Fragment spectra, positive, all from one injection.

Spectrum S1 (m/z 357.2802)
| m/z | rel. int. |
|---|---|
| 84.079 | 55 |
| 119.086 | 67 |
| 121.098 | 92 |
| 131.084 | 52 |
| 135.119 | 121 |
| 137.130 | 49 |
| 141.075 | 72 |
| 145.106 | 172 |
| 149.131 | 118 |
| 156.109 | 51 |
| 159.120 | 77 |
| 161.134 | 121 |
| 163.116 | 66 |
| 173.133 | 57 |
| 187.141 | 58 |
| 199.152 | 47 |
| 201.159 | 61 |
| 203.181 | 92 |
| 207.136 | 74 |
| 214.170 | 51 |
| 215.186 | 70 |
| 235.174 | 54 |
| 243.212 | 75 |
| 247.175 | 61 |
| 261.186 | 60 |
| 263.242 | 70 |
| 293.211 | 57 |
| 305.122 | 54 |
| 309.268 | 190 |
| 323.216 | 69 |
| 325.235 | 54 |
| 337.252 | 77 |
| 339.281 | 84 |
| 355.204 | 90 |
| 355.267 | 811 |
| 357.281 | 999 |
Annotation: Best ion formula, uncertain: C24H37O2+. Observed at 383 s.

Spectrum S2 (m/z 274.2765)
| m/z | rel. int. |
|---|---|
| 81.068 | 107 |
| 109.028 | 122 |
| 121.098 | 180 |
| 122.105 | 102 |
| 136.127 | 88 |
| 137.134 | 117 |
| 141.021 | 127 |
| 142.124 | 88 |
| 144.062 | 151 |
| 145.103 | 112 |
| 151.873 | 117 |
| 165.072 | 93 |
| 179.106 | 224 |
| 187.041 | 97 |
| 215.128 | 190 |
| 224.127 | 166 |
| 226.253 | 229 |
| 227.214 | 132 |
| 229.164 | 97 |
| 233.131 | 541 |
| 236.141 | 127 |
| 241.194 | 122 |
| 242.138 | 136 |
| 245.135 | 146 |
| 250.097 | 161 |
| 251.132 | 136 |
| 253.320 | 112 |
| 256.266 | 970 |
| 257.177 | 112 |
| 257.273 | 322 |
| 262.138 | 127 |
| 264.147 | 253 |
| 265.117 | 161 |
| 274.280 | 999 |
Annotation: Precursor loses H2O to 256.266. Observed at 383 s.

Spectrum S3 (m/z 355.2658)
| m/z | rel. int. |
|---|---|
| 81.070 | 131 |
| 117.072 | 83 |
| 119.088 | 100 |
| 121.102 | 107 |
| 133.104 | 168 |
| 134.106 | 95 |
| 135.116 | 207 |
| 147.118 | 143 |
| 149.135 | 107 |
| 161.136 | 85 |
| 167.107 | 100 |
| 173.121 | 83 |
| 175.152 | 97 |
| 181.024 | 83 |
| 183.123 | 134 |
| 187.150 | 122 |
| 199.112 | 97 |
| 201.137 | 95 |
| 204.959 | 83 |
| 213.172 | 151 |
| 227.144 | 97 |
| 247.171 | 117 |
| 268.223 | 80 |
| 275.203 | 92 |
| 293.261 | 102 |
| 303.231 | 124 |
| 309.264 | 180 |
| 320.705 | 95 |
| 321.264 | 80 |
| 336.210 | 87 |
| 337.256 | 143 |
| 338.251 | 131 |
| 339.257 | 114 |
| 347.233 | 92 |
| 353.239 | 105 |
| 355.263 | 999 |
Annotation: Best ion formula, uncertain: C24H35O2+. Observed at 384 s.

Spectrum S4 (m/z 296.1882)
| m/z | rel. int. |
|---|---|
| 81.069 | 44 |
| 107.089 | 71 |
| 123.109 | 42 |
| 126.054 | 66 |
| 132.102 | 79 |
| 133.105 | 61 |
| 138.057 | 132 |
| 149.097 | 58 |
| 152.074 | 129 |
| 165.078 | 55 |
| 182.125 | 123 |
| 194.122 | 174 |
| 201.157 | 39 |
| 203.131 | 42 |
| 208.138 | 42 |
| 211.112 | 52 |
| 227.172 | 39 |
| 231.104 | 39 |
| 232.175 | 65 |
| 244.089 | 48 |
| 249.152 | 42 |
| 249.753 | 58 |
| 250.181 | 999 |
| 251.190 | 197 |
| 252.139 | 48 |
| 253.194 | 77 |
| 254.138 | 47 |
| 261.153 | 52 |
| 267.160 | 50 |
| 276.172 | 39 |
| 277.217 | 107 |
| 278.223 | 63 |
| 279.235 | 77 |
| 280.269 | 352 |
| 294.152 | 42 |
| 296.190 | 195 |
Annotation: C16H26NO4+; most likely C16H25NO4 as [M+H]+. No structure assigned. Class: Carboxylic acids and derivatives. Estimated probability 0.78. Observed at 385 s.
Peak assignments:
  296.190: precursor
  267.160: C15H23O4+ (CH3N lost)
  261.153: C16H21O3+ (H2O + NH3 lost)
  254.138: C13H20NO4+ (C3H6 lost)
  250.181: C15H24NO2+ (CH2O2 lost)
  249.152: C15H21O3+ (CH5NO lost)
  211.112: C15H15O+ (CH11NO3 lost)
  149.097: C10H13O+
  138.057: C7H8NO2+
  132.102: C6H14NO2+
  126.054: C6H8NO2+
  81.069: C6H9+

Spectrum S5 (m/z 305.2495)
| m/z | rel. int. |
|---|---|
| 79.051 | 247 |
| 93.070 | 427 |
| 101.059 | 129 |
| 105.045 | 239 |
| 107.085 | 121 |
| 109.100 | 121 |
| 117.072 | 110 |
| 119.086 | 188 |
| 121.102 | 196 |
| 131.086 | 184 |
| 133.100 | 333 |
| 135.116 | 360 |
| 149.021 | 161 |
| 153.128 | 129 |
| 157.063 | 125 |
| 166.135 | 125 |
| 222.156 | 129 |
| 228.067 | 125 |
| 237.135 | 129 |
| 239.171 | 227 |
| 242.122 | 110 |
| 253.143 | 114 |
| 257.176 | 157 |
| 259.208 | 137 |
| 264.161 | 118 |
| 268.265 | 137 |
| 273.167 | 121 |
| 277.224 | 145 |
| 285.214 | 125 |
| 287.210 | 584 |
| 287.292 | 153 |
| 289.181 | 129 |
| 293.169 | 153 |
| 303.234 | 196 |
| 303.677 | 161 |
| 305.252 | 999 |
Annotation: Best ion formula, uncertain: C20H33O2+. Some main peaks are unassigned, so the spectrum may be mixed. Observed at 386 s.

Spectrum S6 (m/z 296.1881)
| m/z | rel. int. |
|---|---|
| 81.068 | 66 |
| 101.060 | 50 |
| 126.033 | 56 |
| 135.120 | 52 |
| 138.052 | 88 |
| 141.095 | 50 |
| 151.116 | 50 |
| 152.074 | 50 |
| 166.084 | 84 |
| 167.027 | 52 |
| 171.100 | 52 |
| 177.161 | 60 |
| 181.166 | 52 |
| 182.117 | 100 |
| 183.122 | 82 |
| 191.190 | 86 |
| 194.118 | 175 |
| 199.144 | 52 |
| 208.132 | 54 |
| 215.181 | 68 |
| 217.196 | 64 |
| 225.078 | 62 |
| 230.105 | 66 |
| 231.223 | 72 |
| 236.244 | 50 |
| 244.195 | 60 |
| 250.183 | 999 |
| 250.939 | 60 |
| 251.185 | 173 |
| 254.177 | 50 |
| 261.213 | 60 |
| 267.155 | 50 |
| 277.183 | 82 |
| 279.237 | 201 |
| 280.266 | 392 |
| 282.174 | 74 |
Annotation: C16H26NO4+; most likely C16H25NO4 as [M+H]+. No structure assigned. Estimated probability 0.81. Observed at 388 s.
Peak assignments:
  282.174: C15H24NO4+ (CH2 lost)
  254.177: C14H24NO3+ (C2H2O lost)
  250.183: C15H24NO2+ (CH2O2 lost)
  208.132: C12H18NO2+ (C4H8O2 lost)
  194.118: C11H16NO2+
  182.117: C10H16NO2+
  101.060: C5H9O2+
  81.068: C6H9+

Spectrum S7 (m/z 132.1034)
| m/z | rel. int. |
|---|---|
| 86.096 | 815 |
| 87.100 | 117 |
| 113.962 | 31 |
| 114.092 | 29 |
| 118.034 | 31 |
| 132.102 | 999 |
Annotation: Tentatively Leucine, CC(C)CC(N)C(=O)O or a related isomer (C6H13NO2, [M+H]+). Class: Carboxylic acids and derivatives. Estimated probability 0.61. Observed at 388 s.
Peak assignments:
  132.102: precursor
  86.096: C5H12N+ (CH2O2 lost)
Ranked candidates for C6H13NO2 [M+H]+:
  0.61 Leucine, CC(C)CC(N)C(=O)O
  0.07 Isoleucine, CCC(C)C(N)C(=O)O
  0.32 none of these

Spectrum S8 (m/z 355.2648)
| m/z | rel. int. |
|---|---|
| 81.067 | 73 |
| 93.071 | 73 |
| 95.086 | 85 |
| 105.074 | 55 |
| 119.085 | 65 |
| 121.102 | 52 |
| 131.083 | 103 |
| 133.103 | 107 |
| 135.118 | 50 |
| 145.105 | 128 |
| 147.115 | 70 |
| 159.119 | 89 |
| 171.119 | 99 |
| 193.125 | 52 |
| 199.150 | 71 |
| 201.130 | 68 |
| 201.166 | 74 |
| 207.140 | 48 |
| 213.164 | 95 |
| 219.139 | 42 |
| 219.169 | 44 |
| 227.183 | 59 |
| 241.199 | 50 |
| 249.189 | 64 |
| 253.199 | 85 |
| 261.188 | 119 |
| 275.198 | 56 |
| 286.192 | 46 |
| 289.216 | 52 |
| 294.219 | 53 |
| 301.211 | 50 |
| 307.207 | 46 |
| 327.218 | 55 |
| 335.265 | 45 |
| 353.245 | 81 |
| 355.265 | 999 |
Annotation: Best ion formula, uncertain: C24H35O2+. Estimated probability 0.86. Observed at 389 s.
Peak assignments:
  355.265: precursor
  307.207: C22H27O+ (C2H8O lost)
  289.216: C19H29O2+ (C5H6 lost)
  261.188: C17H25O2+ (C7H10 lost)
  253.199: C19H25+
  249.189: C16H25O2+
  241.199: C18H25+
  219.139: C14H19O2+
  213.164: C16H21+
  207.140: C13H19O2+
  201.166: C15H21+
  201.130: C14H17O+
  199.150: C15H19+
  193.125: C12H17O2+
  171.119: C13H15+
  159.119: C12H15+
  135.118: C10H15+
  133.103: C10H13+
  121.102: C9H13+
  119.085: C9H11+
  95.086: C7H11+
  93.071: C7H9+

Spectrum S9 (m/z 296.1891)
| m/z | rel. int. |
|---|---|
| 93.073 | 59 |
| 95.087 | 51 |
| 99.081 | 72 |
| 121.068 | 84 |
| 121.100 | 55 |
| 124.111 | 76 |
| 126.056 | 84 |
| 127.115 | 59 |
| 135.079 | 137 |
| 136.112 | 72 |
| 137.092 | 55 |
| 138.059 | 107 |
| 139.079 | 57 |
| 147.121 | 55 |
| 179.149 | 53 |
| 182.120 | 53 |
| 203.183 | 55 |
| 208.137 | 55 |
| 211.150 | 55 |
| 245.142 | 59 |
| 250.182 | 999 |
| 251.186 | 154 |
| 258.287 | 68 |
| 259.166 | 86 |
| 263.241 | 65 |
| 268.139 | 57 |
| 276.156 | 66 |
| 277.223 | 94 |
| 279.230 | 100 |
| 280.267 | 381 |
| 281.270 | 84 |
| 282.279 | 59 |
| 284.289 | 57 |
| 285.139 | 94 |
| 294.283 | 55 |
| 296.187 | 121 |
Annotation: C16H26NO4+; most likely C16H25NO4 as [M+H]+. No structure assigned. Estimated probability 0.73. Observed at 389 s.
Peak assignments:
  296.187: precursor
  250.182: C15H24NO2+ (CH2O2 lost)
  208.137: C12H18NO2+ (C4H8O2 lost)
  182.120: C10H16NO2+
  136.112: C9H14N+
  126.056: C6H8NO2+
  124.111: C8H14N+
  121.100: C9H13+
  99.081: C6H11O+
  95.087: C7H11+

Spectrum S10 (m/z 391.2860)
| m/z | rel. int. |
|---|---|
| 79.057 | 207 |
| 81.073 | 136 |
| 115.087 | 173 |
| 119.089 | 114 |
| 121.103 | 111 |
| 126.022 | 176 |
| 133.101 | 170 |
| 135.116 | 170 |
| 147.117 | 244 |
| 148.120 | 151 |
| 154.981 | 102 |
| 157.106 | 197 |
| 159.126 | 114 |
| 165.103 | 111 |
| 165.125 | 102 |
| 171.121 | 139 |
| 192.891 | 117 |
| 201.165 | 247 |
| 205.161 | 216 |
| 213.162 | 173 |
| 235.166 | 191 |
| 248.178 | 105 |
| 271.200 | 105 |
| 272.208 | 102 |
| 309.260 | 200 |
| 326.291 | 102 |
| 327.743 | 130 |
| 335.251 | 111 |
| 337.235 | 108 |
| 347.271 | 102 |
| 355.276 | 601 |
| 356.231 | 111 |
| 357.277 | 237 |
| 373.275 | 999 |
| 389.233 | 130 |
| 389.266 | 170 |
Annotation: Composition C24H39O4+; not identified further. Observed at 390 s.

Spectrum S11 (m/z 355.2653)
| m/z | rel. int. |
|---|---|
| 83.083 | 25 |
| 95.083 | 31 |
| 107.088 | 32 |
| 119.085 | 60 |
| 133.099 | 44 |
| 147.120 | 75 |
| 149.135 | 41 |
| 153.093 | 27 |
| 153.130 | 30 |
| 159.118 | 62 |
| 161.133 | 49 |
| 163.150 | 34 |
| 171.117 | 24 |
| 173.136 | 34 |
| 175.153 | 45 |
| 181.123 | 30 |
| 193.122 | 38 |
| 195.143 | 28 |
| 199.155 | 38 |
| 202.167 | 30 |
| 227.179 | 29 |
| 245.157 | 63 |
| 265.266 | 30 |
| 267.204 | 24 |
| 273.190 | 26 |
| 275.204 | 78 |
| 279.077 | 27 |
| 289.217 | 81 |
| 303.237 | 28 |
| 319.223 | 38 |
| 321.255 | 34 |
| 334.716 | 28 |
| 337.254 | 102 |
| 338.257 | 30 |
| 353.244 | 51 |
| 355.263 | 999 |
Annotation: Composition C24H35O2+; not identified further. Observed at 391 s.

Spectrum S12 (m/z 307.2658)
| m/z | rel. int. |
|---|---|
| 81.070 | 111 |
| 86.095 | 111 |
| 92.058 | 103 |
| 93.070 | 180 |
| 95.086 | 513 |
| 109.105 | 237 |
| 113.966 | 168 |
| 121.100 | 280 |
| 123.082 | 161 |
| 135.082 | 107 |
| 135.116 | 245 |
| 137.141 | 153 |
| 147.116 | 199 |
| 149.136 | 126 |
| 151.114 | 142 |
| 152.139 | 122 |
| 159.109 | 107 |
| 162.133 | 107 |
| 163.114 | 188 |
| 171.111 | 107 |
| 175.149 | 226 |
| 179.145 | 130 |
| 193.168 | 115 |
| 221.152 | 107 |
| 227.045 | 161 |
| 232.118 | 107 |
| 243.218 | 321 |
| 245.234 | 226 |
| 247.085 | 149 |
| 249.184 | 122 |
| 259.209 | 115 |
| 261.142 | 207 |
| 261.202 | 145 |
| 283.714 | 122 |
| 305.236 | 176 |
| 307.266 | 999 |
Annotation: Small ions: 151.114 C10H15O+, 86.095 C5H12N+. Observed at 393 s.

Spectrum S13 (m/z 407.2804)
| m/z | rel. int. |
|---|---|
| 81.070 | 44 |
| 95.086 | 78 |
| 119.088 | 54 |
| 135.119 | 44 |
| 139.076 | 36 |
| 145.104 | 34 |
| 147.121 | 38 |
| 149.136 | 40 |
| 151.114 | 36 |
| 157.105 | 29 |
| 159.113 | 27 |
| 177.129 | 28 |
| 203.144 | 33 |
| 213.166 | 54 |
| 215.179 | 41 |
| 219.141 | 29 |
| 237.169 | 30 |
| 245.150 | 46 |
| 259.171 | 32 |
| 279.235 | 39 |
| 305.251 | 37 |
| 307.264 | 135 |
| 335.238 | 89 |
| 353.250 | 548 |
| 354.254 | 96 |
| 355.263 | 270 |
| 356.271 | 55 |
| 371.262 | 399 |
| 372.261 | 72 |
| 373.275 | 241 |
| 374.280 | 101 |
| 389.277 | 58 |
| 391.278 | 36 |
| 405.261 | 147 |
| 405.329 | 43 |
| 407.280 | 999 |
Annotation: C24H39O5+; most likely C24H38O5 as [M+H]+. No structure assigned. Estimated probability 0.85. Observed at 395 s.
Peak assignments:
  407.280: precursor
  371.262: C24H35O3+ (2 H2O lost)
  353.250: C24H33O2+ (3 H2O lost)
  335.238: C24H31O+ (H8O4 lost)
  307.264: C20H35O2+
  305.251: C20H33O2+
  279.235: C18H31O2+
  259.171: C17H23O2+
  237.169: C11H25O5+
  219.141: C14H19O2+
  215.179: C16H23+
  213.166: C16H21+
  203.144: C14H19O+
  177.129: C12H17O+
  151.114: C10H15O+
  145.104: C11H13+
  139.076: C8H11O2+
  135.119: C10H15+
  119.088: C9H11+
  95.086: C7H11+
  81.070: C6H9+
Ranked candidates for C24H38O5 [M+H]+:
  0.14 3-alpha-7-beta-12-keto, CC(CCC(=O)O)C1CCC2C3C(O)CC4CC(O)CCC4(C)C3CC(=O)C12C
  0.06 3alpha,9alpha-Dihydroxy-11-oxo-5beta-cholan-24-oic Acid, CC(CCC(=O)O)C1CCC2C3CCC4CC(O)CCC4(C)C3(O)C(=O)CC12C
  0.05 CC(CCC(=O)O)C1CCC2C3C(O)CC4CC(O)CCC4(C)C3C(=O)CC12C
  0.05 3alpha,12beta-Dihydroxy-11-oxo-5beta-cholan-24-oic Acid, CC(CCC(=O)O)C1CCC2C3CCC4CC(O)CCC4(C)C3C(=O)C(O)C12C
  0.70 none of these

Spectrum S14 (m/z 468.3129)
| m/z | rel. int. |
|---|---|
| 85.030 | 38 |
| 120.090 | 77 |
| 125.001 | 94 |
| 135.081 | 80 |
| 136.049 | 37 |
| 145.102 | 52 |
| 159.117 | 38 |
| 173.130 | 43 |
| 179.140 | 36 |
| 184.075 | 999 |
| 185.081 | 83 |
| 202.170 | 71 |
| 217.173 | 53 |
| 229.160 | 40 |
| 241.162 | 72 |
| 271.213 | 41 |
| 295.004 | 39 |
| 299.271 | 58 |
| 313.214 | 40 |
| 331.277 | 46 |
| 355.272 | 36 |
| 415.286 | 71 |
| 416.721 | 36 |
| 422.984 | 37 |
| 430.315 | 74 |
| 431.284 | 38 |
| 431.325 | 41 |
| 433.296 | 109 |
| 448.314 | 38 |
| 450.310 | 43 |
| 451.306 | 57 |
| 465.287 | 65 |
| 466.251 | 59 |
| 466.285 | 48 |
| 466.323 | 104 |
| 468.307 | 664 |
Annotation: Best ion formula, uncertain: C22H47NO7P+. Estimated probability 0.56. Observed at 395 s.
Peak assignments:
  468.307: precursor
  415.286: C19H44O7P+ (C3H3N lost)
  313.214: C14H34O5P+
  241.162: C17H21O+
  229.160: C16H21O+
  145.102: C11H13+
  135.081: C9H11O+
  125.001: C2H6O4P+

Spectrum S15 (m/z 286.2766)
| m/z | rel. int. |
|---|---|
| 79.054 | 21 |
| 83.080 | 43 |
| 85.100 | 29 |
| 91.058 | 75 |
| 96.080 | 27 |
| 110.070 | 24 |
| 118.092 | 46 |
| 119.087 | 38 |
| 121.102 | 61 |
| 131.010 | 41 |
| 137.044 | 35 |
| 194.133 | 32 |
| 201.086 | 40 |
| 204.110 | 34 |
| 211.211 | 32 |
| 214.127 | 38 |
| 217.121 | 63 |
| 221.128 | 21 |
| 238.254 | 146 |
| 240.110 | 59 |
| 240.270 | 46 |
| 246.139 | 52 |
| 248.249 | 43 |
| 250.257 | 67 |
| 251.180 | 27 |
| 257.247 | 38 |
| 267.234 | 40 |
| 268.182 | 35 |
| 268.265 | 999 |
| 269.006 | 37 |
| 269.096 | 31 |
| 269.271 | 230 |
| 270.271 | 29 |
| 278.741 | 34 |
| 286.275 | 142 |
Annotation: C17H36NO2+; most likely C17H35NO2 as [M+H]+. No structure assigned. A better scan would help confirm this. Estimated probability 0.77. Observed at 396 s.
Peak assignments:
  286.275: precursor
  268.265: C17H34NO+ (H2O lost)
  240.270: C16H34N+ (CH2O2 lost)
  238.254: C16H32N+ (CH4O2 lost)
  121.102: C9H13+

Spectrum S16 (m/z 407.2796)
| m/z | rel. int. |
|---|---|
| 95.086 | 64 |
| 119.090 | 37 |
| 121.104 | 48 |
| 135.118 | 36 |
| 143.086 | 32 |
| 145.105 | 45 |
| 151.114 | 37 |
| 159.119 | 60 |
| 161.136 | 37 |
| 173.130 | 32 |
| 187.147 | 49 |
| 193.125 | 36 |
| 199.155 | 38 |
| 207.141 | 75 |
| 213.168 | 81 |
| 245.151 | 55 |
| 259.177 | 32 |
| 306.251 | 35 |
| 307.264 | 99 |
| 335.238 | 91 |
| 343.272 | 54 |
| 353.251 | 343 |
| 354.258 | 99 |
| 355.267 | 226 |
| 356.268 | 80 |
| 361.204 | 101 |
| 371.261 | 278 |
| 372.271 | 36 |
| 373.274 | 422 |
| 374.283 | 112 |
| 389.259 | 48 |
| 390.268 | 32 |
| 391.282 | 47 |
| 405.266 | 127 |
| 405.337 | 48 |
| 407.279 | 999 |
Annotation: Composition C24H39O5+; not identified further. Observed at 396 s.

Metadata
Species: Mus musculus
Acquired on: maXis
Run details: extract: ethanol-water (9:1); treatment: high-fat diet; strain: C57Bl/6; genotype: Cd8a knockout; method: reverse phase C18, ESI positive, maXis Impact HD; material: feces; antibiotics: none; time: 11 months; health: NASH, HCC, CD8KO
Dataset: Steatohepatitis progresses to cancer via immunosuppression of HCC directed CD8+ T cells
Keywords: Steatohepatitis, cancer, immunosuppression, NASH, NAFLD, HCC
